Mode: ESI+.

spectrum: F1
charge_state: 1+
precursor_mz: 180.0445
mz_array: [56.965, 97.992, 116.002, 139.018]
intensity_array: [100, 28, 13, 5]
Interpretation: Probably not a sample metabolite as such: calcium adduct ion, CaC6H10N3O+. (p = 0.90). Observed at 7.2 min.

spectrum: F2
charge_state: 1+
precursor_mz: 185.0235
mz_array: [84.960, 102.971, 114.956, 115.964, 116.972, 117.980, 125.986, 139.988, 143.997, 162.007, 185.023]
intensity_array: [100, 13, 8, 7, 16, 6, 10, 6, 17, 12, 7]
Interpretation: Probably not a sample metabolite as such: calcium adduct ion, CaC5H9N2O3+. (p = 0.93). Observed at 7.3 min.

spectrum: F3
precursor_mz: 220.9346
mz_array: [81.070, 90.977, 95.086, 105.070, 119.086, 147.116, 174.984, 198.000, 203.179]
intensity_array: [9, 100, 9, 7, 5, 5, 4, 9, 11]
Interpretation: Unknown. Observed at 7.3 min.

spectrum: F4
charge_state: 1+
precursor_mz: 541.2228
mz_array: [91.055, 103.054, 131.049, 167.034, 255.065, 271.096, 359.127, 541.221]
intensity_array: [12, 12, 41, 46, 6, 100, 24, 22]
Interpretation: Ranked ion formulas (unconfirmed): C33H33O7+ (90% of fragment height). The first would be C33H32O7 as [M+H]+. If C33H33O7+: main product ions: 271.096 C16H15O4+, 167.034 C8H7O4+. Observed at 7.3 min.

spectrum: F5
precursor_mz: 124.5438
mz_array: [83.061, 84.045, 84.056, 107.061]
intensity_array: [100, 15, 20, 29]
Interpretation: Unknown. Observed at 7.3 min.

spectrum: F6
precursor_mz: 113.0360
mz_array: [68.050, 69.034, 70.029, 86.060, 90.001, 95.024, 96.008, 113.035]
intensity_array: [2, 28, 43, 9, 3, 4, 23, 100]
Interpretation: Neutral losses: NH3 to 96.008, H2O to 95.024, HNCO to 70.029. Fragment formulas: 96.008 C4H2NO2+, 95.024 C4H3N2O+, 70.029 C3H4NO+. [M+H]+ of C4H4N2O2; best candidate, uncertain: Uracil, O=c1cc[nH]c(=O)[nH]1. (p = 0.52). Observed at 7.4 min.
Candidates for C4H4N2O2 [M+H]+, with the chance of each: Uracil, O=c1cc[nH]c(=O)[nH]1 (0.52) | something else (0.48)

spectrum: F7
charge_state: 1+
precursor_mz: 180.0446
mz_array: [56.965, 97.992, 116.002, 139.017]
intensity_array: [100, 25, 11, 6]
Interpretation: Probably not a sample metabolite as such: calcium adduct ion, CaC6H10N3O+. (p = 0.90). Observed at 7.4 min.

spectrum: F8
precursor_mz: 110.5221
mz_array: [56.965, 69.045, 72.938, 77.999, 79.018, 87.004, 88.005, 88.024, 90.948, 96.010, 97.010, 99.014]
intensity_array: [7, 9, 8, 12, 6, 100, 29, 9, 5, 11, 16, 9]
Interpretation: No confident match or formula. Observed at 7.4 min.

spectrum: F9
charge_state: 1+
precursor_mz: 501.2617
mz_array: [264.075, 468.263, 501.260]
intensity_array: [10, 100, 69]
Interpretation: Ranked ion formulas (unconfirmed): C30H38NaO5+ (78% of fragment height). Observed at 7.4 min.

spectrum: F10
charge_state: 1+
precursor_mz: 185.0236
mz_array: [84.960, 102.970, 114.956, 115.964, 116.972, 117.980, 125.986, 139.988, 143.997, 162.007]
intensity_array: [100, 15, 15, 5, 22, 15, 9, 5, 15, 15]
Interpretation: Reads as inorganic or metal-containing ion. (p = 0.80). Observed at 7.5 min.

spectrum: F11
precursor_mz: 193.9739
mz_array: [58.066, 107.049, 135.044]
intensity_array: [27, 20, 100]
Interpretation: No confident match or formula. Observed at 7.5 min.

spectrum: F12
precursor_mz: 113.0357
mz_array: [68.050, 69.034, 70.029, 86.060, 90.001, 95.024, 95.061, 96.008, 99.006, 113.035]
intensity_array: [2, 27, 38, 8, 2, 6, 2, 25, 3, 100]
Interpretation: Neutral losses: NH3 to 96.008, H2O to 95.024, HNCO to 70.029. Peaks explained: 96.008 C4H2NO2+, 95.024 C4H3N2O+, 70.029 C3H4NO+. [M+H]+ of C4H4N2O2; best candidate, uncertain: Uracil, O=c1cc[nH]c(=O)[nH]1. (p = 0.52). Observed at 7.6 min.
Candidates for C4H4N2O2 [M+H]+, with the chance of each: Uracil, O=c1cc[nH]c(=O)[nH]1 (0.52) | something else (0.48)

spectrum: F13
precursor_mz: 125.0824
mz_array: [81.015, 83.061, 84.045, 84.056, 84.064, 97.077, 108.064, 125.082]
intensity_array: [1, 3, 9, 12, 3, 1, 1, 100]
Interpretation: Small ions: 97.077 C5H9N2+, 84.045 C4H6NO+, 83.061 C4H7N2+. Observed at 7.6 min.

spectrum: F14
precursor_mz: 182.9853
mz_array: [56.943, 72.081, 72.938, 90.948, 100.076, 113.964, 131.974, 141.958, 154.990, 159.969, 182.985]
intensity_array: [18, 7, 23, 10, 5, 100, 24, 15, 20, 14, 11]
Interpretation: Reads as inorganic or metal-containing ion. (p = 0.80). Observed at 7.6 min.

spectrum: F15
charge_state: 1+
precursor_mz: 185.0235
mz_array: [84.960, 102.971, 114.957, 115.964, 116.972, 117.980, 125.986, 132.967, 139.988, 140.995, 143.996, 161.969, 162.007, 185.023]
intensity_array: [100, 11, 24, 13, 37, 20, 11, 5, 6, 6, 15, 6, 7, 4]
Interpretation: Reads as inorganic or metal-containing ion. (p = 0.80). Observed at 7.6 min.

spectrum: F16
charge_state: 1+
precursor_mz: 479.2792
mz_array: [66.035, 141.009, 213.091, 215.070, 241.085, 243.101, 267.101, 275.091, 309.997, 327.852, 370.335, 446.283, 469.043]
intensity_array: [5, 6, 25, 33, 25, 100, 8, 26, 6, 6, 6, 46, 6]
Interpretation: Fragments: 243.101 C15H15O3+, 215.070 C13H11O3+. Ion formula probably C30H39O5+. (p = 0.53). Observed at 7.6 min.

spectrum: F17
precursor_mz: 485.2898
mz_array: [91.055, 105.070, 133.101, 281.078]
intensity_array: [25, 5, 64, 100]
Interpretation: Fragments: 133.101 C10H13+, 105.070 C8H9+, 91.055 C7H7+. Ion formula probably C29H41O6+. Observed at 7.7 min.

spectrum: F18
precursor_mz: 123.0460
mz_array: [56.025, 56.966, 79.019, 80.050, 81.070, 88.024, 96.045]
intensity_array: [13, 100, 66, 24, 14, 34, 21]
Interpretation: Small ions: 79.019 C5H3O+. Observed at 7.7 min.

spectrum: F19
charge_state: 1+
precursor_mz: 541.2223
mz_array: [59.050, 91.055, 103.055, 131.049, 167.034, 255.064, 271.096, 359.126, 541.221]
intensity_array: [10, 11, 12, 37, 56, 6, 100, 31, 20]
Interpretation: Small ions: 103.055 C8H7+, 91.055 C7H7+, 59.050 C3H7O+. Ranked ion formulas (unconfirmed): C25H37N2O9S+ (88% of fragment height). Observed at 7.7 min.

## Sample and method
Instrument: Q Exactive Plus
Sample: material: backyard soil; method: C18 reverse phase, positive mode, Q Exactive Plus; extract: methanol/dichloromethane/ethyl acetate/acetonitrile 1:1:1:1; state: CA; setting: city: Ladera Ranch
Project: Universtiy of Oklahoma USA soils 2019
Accession: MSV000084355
